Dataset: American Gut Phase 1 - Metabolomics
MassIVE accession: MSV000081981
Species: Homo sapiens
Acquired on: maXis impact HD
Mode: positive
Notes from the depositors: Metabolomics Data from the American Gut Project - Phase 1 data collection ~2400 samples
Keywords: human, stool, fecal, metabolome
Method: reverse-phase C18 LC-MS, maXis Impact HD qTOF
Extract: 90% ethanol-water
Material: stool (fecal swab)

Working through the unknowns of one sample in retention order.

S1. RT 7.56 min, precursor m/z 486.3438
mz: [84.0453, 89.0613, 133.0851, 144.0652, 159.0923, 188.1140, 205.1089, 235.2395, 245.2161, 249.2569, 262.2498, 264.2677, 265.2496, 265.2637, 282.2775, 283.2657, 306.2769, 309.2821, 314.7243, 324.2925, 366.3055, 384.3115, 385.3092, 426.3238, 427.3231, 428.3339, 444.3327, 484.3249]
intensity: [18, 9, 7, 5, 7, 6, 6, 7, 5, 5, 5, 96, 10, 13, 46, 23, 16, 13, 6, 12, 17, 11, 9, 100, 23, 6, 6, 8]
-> Ion formula C26H48NO7+; adduct and structure open. This scan alone may not settle the call.

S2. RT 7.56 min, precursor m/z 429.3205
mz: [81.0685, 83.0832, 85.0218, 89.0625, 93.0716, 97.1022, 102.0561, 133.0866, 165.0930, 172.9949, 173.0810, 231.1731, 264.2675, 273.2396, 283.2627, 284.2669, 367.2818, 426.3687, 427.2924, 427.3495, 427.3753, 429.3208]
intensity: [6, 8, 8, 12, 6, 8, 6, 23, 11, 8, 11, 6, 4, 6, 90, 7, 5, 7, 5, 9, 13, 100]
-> Ion formula probably C24H45O6+. This scan alone may not settle the call.
Annotated peaks: 173.0810 C8H13O4+; 231.1731 C16H23O+; 283.2627 C18H35O2+; 367.2818 C22H39O4+ (C2H6O2 lost); 429.3208 C24H45O6+ precursor

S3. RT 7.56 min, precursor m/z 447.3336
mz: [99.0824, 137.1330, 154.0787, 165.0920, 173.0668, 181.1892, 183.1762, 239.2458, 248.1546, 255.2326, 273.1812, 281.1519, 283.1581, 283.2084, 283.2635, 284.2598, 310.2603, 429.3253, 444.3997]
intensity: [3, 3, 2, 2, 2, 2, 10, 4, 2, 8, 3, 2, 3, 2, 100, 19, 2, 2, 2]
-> Ion formula probably C24H47O7+. This ion alone may not settle the call.
Annotated peaks: 255.2326 C16H31O2+; 283.2635 C18H35O2+
